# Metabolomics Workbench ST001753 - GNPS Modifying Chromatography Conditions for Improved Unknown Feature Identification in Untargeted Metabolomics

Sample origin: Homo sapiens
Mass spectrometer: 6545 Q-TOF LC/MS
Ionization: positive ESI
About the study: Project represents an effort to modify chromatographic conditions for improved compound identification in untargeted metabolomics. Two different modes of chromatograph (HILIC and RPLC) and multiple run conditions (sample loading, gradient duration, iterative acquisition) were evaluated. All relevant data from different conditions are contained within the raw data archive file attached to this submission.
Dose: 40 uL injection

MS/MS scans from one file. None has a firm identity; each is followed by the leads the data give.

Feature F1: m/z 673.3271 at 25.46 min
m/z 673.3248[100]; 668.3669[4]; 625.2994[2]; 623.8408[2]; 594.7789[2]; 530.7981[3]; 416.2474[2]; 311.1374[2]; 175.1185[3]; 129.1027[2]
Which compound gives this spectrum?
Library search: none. No formula scored well. By mass alone: 129.1027 C6H13N2O+.

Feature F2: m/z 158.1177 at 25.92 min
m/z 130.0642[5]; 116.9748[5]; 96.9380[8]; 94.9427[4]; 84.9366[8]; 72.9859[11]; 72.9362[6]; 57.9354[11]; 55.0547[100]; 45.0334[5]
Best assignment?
Tentative composition C8H16NO2+. (p = 0.76).
Peak assignments: 55.0547: C4H7+ (loss of C4H9NO2); 45.0334: C2H5O+ (loss of C6H11NO)

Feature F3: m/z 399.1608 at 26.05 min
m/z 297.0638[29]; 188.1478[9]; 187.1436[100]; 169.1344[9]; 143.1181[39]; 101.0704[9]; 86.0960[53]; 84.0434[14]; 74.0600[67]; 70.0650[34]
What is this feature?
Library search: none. Tentative formulas, best first: C14H27N2O11+, score 0.19. By mass alone: 143.1181 C7H15N2O+, 101.0704 C4H9N2O+, 86.0960 C5H12N+, 74.0600 C3H8NO+, 70.0650 C4H8N+.

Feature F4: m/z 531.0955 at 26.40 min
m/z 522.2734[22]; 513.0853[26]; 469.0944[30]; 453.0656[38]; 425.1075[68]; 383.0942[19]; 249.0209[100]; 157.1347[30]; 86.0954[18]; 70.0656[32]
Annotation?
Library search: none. No formula scored well. Losses from the precursor: H2O to 513.0853. By mass alone: 70.0656 C4H8N+.

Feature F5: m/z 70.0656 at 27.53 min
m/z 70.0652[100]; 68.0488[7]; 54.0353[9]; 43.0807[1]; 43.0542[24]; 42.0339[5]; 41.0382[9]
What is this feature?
Likely formula C4H7N ([M+H]+, ion C4H8N+). (p = 0.86).
Structure candidates for C4H7N [M+H]+, most likely first: 0.37 1-Pyrroline, C1=NCCC1; 0.63 other
Peak assignments: 70.0652: C4H8N+ precursor; 43.0542: C3H7+ (loss of HCN); 42.0339: C2H4N+ (loss of C2H4); 41.0382: C3H5+ (loss of CH3N)

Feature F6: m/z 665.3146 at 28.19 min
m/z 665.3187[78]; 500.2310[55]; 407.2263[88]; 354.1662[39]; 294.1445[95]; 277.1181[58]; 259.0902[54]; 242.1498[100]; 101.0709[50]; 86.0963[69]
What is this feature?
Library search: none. Tentative formulas, best first: C30H45N6O11+, score 0.08. By mass alone: 101.0709 C4H9N2O+, 86.0963 C5H12N+.

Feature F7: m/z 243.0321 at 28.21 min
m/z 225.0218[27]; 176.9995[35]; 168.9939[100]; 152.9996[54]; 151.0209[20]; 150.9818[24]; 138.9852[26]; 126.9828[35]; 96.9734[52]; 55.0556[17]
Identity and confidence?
Probably not a sample metabolite as such: iron adduct ion, FeC10H14NONa+. (p = 0.87)

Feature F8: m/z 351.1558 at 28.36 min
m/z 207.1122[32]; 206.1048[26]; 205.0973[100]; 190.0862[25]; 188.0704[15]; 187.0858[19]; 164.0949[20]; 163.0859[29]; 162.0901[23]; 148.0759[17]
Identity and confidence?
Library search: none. No formula scored well. Losses from the precursor: C6H10O4 to 205.0973, C8H13NO5 to 148.0759.

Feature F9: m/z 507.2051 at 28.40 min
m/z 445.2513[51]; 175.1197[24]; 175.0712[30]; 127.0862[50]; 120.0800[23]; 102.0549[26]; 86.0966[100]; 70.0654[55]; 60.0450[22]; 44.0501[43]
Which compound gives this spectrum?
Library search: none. No formula scored well. By mass alone: 120.0800 C8H10N+, 102.0549 C4H8NO2+, 86.0966 C5H12N+, 70.0654 C4H8N+, 60.0450 C2H6NO+, 44.0501 C2H6N+.

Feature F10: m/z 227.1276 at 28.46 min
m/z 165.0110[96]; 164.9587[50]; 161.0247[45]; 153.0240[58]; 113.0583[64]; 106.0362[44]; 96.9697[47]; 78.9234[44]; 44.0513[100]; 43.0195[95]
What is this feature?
Tentative composition C12H19O4+. This spectrum alone may not be enough to confirm it. Some main peaks are unassigned, so the spectrum may be mixed.

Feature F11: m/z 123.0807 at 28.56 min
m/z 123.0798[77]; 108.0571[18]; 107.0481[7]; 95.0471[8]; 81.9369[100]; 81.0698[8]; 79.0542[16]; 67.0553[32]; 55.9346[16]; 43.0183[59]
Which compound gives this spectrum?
Tentative composition C8H11O+. This spectrum alone may not be enough to confirm it.

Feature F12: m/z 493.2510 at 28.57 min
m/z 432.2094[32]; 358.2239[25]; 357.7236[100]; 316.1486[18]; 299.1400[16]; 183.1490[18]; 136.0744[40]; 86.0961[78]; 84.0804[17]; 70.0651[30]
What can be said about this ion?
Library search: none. No formula scored well. By mass alone: 86.0961 C5H12N+, 84.0804 C5H10N+, 70.0651 C4H8N+.

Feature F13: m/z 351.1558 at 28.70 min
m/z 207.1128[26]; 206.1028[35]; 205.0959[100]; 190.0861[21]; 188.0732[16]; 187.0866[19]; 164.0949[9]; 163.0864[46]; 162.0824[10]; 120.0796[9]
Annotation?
Tentative composition C17H23N2O6+. This spectrum alone may not be enough to confirm it. (p = 0.52).
Peak assignments: 207.1128: C11H15N2O2+ (loss of C6H8O4); 206.1028: C8H16NO5+ (loss of C9H7NO); 190.0861: C11H12NO2+ (loss of C6H11NO4); 187.0866: C11H11N2O+ (loss of C6H12O5); 163.0864: C9H11N2O+ (loss of C8H12O5)

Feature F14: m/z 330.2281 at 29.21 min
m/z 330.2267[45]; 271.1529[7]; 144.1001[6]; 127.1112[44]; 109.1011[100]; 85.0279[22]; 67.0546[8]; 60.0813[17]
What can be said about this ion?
Likely formula C17H31NO5 ([M+H]+, ion C17H32NO5+). (p = 0.89).
Peak assignments: 330.2267: C17H32NO5+ precursor; 271.1529: C14H23O5+ (loss of C3H9N); 127.1112: C8H15O+; 109.1011: C8H13+; 85.0279: C4H5O2+; 67.0546: C5H7+; 60.0813: C3H10N+

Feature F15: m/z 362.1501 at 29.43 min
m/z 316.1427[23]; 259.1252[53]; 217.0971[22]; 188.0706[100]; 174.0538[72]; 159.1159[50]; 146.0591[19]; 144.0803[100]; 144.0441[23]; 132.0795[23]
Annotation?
Tentative composition C21H20N3O3+. (p = 0.54).
Structure candidates for C21H19N3O3 [M+H]+, most likely first: 0.21 Indole-3-acetyl-L-tryptophan, O=C(Cc1c[nH]c2ccccc12)NC(Cc1c[nH]c2ccccc12)C(=O)O; 0.79 other
Peak assignments: 316.1427: C20H18N3O+ (loss of CH2O2); 217.0971: C12H13N2O2+ (loss of C9H7NO); 188.0706: C11H10NO2+ (loss of C10H10N2O); 174.0538: C10H8NO2+ (loss of C11H12N2O); 159.1159: C12H15+; 146.0591: C9H8NO+; 144.0803: C10H10N+; 144.0441: C9H6NO+

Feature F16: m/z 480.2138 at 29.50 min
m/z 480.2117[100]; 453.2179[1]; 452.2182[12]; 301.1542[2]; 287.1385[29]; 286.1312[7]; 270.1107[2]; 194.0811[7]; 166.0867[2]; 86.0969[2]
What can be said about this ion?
Likely formula C26H29N3O6 ([M+H]+, ion C26H30N3O6+). (p = 0.89).
Structure candidates for C26H29N3O6 [M+H]+, most likely first: 0.33 C=CC1=C(C)C(=O)NC1=Cc1[nH]c(Cc2[nH]c(C=O)c(C)c2CCC(=O)O)c(CCC(=O)O)c1C; 0.20 C=CC1=C(C)C(=Cc2[nH]c(Cc3[nH]c(C=O)c(C)c3CCC(=O)O)c(CCC(=O)O)c2C)NC1=O; 0.47 other
Peak assignments: 480.2117: C26H30N3O6+ precursor; 452.2182: C25H30N3O5+ (loss of CO); 301.1542: C17H21N2O3+ (loss of C9H9NO3); 287.1385: C16H19N2O3+ (loss of C10H11NO3); 286.1312: C16H18N2O3+•; 194.0811: C10H12NO3+; 166.0867: C9H12NO2+; 86.0969: C5H12N+

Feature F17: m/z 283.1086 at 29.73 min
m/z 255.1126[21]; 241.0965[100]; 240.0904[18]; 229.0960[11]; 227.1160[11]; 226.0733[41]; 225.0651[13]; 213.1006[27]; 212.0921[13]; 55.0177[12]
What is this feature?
The ion is C16H15N2O3+. A better scan would help confirm this. (p = 0.97).
Peak assignments: 255.1126: C15H15N2O2+ (loss of CO); 241.0965: C14H13N2O2+ (loss of C2H2O); 229.0960: C13H13N2O2+ (loss of C3H2O); 226.0733: C13H10N2O2+•; 225.0651: C13H9N2O2+ (loss of C3H6O); 55.0177: C3H3O+

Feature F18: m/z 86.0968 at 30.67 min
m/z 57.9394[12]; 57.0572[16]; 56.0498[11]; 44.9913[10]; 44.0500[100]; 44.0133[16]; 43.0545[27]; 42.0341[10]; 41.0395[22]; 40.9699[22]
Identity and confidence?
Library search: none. Tentative formulas, best first: C5H12N+, score 0.60. The first would be C5H11N as [M+H]+. Assuming C5H12N+: fragments: 56.0498 C3H6N+, 44.0500 C2H6N+, 43.0545 C3H7+, 42.0341 C2H4N+, 41.0395 C3H5+. Losses from the precursor: C3H6 to 44.0500, C2H7N to 41.0395.

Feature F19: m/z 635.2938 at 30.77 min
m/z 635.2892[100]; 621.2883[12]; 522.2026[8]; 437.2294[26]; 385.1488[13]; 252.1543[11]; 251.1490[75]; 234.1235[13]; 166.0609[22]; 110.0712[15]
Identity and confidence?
Tentative composition C31H39N8O7+. (p = 0.67).
Peak assignments: 635.2892: C31H39N8O7+ precursor; 522.2026: C29H26N6O4+•; 234.1235: C12H16N3O2+; 166.0609: C7H8N3O2+; 110.0712: C5H8N3+

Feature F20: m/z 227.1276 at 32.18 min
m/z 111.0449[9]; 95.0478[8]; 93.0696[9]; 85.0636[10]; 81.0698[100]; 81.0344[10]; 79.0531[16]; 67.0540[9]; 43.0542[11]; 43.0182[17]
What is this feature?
Likely formula C12H18O4 ([M+H]+, ion C12H19O4+). (p = 0.74).
Peak assignments: 111.0449: C6H7O2+ (loss of C6H12O2); 93.0696: C7H9+ (loss of C5H10O4); 81.0698: C6H9+ (loss of C6H10O4); 81.0344: C5H5O+ (loss of C7H14O3); 67.0540: C5H7+ (loss of C7H12O4); 43.0542: C3H7+ (loss of C9H12O4); 43.0182: C2H3O+ (loss of C10H16O3)

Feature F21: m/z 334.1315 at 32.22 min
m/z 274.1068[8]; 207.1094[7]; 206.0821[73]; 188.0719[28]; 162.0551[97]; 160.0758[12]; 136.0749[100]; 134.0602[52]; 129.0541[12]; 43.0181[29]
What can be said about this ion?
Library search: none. No formula scored well. Losses from the precursor: C6H10O4 to 188.0719. By mass alone: 43.0181 C2H3O+.

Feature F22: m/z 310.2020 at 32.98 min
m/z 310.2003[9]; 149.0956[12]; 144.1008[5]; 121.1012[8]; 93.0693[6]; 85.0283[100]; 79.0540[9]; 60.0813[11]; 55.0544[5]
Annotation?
Tentatively the lipid CAR 10:3 (C17H27NO4, [M+H]+). (p = 0.64).
Peak assignments: 310.2003: C17H28NO4+ precursor; 149.0956: C10H13O+ (loss of C7H15NO3); 144.1008: C7H14NO2+ (loss of C10H14O2); 121.1012: C9H13+ (loss of C8H15NO4); 93.0693: C7H9+; 85.0283: C4H5O2+; 79.0540: C6H7+; 60.0813: C3H10N+; 55.0544: C4H7+

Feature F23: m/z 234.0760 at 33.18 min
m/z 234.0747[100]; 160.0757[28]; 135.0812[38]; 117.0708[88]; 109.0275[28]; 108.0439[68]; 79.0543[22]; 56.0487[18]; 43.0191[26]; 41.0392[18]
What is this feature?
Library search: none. No formula scored well. Losses from the precursor: C2H2O3 to 160.0757. By mass alone: 79.0543 C6H7+, 56.0487 C3H6N+, 41.0392 C3H5+.

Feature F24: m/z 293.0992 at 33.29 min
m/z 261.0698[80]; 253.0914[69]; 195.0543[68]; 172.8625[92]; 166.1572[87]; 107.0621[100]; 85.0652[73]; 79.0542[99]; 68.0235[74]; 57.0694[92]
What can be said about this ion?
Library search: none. No formula scored well. By mass alone: 85.0652 C5H9O+, 79.0542 C6H7+, 57.0694 C4H9+.

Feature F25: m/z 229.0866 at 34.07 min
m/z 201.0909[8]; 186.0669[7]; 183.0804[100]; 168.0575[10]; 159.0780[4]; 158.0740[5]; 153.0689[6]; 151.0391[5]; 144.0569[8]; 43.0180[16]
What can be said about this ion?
Likely formula C14H12O3 ([M+H]+, ion C14H13O3+). Likely class: Naphthalenes. (p = 0.89).
Structure candidates for C14H12O3 [M+H]+, most likely first: 0.21 2-(6-methoxynaphthalen-2-yl)prop-2-enoic acid, C=C(C(=O)O)c1ccc2cc(OC)ccc2c1; 0.79 other
Peak assignments: 201.0909: C13H13O2+ (loss of CO); 183.0804: C13H11O+ (loss of CH2O2); 168.0575: C12H8O+•; 153.0689: C12H9+ (loss of C2H4O3); 151.0391: C8H7O3+ (loss of C6H6); 43.0180: C2H3O+ (loss of C12H10O2)

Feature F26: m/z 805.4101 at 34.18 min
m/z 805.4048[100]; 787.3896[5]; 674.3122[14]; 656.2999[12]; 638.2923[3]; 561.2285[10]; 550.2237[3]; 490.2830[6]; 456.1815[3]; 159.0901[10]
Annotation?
[M+H]+ of C37H56N8O12; a weak lead is CC(C)CC(NC(=O)C(C)NC(=O)C(CO)NC(=O)C(CC(C)C)NC(=O)C(Cc1c[nH]c2ccccc12)NC(=O)C(CCC(=O)O)NC(=O)C(N)CO)C(=O)O or something close to it. (p = 0.51).
Peak assignments: 805.4048: C37H57N8O12+ precursor; 674.3122: C31H44N7O10+ (loss of C6H13NO2); 656.2999: C28H44N6O12+•; 561.2285: C25H33N6O9+; 550.2237: C23H32N7O9+

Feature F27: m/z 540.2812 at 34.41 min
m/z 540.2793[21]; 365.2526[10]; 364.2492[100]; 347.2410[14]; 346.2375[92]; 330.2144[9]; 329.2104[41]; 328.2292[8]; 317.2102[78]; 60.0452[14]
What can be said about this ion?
Tentative composition C27H42NO10+. (p = 0.59).
Peak assignments: 540.2793: C27H42NO10+ precursor; 364.2492: C21H34NO4+ (loss of C6H8O6); 346.2375: C21H32NO3+ (loss of C6H10O7); 329.2104: C21H29O3+; 317.2102: C20H29O3+; 60.0452: C2H6NO+

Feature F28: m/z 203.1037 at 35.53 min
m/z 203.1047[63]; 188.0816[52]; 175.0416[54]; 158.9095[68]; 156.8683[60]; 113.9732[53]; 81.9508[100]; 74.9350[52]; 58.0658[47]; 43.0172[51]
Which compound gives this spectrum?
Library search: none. No formula scored well. By mass alone: 58.0658 C3H8N+, 43.0172 C2H3O+.

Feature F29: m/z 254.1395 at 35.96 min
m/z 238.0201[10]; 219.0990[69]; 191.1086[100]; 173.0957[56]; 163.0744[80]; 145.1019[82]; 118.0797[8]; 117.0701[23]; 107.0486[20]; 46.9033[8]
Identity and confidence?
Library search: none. No formula scored well. By mass alone: 117.0701 C9H9+.

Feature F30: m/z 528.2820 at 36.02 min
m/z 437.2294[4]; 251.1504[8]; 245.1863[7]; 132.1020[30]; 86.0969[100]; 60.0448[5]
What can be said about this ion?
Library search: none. No formula scored well. By mass alone: 132.1020 C6H14NO2+, 86.0969 C5H12N+.
